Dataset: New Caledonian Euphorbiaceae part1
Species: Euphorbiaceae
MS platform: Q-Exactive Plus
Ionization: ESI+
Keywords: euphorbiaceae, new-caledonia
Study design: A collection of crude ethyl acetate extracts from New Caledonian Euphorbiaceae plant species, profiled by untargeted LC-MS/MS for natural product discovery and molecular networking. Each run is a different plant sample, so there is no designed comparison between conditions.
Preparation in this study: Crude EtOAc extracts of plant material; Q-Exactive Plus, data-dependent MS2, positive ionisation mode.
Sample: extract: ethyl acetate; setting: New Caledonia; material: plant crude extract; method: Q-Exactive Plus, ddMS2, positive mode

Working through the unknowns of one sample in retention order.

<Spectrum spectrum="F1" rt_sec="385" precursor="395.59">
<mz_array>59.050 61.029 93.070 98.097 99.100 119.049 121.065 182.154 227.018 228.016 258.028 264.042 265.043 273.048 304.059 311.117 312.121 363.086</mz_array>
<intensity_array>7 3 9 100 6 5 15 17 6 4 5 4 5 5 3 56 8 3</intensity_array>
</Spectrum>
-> Fragments with one fitting formula: 121.065 C8H9O+, 98.097 C6H12N+, 93.070 C7H9+.

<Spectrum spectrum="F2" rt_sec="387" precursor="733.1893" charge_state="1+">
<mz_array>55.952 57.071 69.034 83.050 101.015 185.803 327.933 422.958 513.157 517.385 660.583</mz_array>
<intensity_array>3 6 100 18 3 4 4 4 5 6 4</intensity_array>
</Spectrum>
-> Fragments with one fitting formula: 83.050 C5H7O+, 69.034 C4H5O+.

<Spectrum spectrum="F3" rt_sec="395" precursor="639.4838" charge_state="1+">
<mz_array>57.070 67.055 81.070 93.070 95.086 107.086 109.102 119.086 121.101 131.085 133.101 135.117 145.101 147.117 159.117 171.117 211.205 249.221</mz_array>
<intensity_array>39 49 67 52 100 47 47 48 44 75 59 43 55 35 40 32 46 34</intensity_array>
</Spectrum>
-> Fragments with one fitting formula: 171.117 C13H15+, 159.117 C12H15+, 147.117 C11H15+, 145.101 C11H13+, 135.117 C10H15+, 133.101 C10H13+, 131.085 C10H11+, 121.101 C9H13+, 119.086 C9H11+, 109.102 C8H13+, 107.086 C8H11+, 95.086 C7H11+, 93.070 C7H9+, 81.070 C6H9+, 67.055 C5H7+, 57.070 C4H9+.

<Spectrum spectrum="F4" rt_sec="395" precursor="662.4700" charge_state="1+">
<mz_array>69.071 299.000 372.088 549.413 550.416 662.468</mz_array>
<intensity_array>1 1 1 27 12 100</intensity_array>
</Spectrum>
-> Tentative composition C37H66NaO8+. What was isolated is the M+1 isotope of that ion.

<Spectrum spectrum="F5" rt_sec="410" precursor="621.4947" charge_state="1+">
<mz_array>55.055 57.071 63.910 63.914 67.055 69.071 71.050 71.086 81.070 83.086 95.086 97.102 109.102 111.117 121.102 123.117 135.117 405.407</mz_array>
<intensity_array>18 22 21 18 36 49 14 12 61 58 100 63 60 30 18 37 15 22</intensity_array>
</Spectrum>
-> Fragments with one fitting formula: 135.117 C10H15+, 123.117 C9H15+, 111.117 C8H15+, 109.102 C8H13+, 97.102 C7H13+, 95.086 C7H11+, 83.086 C6H11+, 81.070 C6H9+, 71.086 C5H11+.

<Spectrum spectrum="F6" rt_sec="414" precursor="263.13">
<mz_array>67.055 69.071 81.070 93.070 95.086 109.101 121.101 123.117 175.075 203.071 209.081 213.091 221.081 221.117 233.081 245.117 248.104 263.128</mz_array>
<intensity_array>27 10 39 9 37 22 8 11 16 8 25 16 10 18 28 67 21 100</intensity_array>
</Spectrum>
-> Fragments with one fitting formula: 123.117 C9H15+, 121.101 C9H13+, 109.101 C8H13+, 95.086 C7H11+, 93.070 C7H9+, 81.070 C6H9+, 69.071 C5H9+.

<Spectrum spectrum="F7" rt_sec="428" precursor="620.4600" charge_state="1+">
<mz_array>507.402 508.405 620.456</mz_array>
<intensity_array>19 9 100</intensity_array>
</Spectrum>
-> Tentative composition C35H64NaO7+. What was isolated is the M+1 isotope of that ion.

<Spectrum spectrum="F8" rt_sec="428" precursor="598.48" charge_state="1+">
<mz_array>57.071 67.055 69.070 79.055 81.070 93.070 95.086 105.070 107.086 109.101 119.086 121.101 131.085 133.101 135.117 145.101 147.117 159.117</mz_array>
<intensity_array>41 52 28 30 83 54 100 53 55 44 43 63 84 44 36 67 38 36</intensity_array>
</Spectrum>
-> Fragments with one fitting formula: 159.117 C12H15+, 147.117 C11H15+, 145.101 C11H13+, 135.117 C10H15+, 133.101 C10H13+, 131.085 C10H11+, 121.101 C9H13+, 119.086 C9H11+, 109.101 C8H13+, 107.086 C8H11+, 105.070 C8H9+, 95.086 C7H11+, 93.070 C7H9+, 81.070 C6H9+, 79.055 C6H7+, 69.070 C5H9+, 67.055 C5H7+.

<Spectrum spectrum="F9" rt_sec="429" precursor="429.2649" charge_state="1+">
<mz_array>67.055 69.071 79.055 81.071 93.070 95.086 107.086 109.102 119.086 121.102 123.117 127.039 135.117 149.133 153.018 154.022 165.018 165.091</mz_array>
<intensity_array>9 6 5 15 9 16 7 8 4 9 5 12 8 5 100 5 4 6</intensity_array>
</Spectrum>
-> Fragments with one fitting formula: 135.117 C10H15+, 127.039 C6H7O3+, 121.102 C9H13+, 109.102 C8H13+, 107.086 C8H11+, 95.086 C7H11+, 93.070 C7H9+, 81.071 C6H9+, 79.055 C6H7+.

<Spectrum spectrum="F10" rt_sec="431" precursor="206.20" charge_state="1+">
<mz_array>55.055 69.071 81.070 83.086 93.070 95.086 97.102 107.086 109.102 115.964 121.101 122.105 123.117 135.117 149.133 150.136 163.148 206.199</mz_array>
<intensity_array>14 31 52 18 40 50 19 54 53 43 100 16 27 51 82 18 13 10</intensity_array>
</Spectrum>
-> Unassigned.

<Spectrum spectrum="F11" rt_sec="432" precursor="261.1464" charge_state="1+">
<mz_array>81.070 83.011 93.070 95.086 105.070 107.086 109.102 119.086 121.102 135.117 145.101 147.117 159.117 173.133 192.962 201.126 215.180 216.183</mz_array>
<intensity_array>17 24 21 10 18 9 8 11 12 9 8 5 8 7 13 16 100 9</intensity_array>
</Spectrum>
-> Fragments with one fitting formula: 147.117 C11H15+, 135.117 C10H15+, 121.102 C9H13+, 119.086 C9H11+, 109.102 C8H13+, 107.086 C8H11+, 105.070 C8H9+, 95.086 C7H11+, 93.070 C7H9+, 81.070 C6H9+.

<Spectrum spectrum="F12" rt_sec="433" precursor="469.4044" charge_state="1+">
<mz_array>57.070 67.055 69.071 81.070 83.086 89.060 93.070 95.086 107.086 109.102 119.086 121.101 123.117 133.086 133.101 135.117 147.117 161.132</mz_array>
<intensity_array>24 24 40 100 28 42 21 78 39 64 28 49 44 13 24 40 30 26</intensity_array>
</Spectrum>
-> Fragments with one fitting formula: 161.132 C12H17+, 147.117 C11H15+, 135.117 C10H15+, 133.101 C10H13+, 133.086 C6H13O3+, 123.117 C9H15+, 121.101 C9H13+, 119.086 C9H11+, 109.102 C8H13+, 107.086 C8H11+, 95.086 C7H11+, 93.070 C7H9+, 83.086 C6H11+, 81.070 C6H9+, 57.070 C4H9+.

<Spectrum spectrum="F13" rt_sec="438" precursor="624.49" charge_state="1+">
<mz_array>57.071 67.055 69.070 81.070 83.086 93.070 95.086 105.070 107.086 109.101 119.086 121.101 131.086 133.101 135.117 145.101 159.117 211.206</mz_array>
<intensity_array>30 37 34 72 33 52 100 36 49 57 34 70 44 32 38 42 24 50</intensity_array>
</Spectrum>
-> Tentative composition C37H67O7+. What was isolated is the M+1 isotope of that ion.

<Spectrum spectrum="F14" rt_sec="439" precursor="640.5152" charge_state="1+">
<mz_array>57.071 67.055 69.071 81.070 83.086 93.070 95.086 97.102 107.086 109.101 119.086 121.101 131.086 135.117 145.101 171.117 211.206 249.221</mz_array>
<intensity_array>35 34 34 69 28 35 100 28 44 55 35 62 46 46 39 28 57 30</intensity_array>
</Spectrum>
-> Fragments with one fitting formula: 171.117 C13H15+, 145.101 C11H13+, 135.117 C10H15+, 131.086 C10H11+, 121.101 C9H13+, 119.086 C9H11+, 109.101 C8H13+, 107.086 C8H11+, 97.102 C7H13+, 95.086 C7H11+, 93.070 C7H9+, 83.086 C6H11+, 81.070 C6H9+, 67.055 C5H7+.

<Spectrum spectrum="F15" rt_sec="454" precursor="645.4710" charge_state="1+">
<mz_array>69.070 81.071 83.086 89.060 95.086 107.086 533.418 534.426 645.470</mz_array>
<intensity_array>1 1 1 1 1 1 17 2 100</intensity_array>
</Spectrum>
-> Fragments with one fitting formula: 95.086 C7H11+, 89.060 C4H9O2+, 69.070 C5H9+.
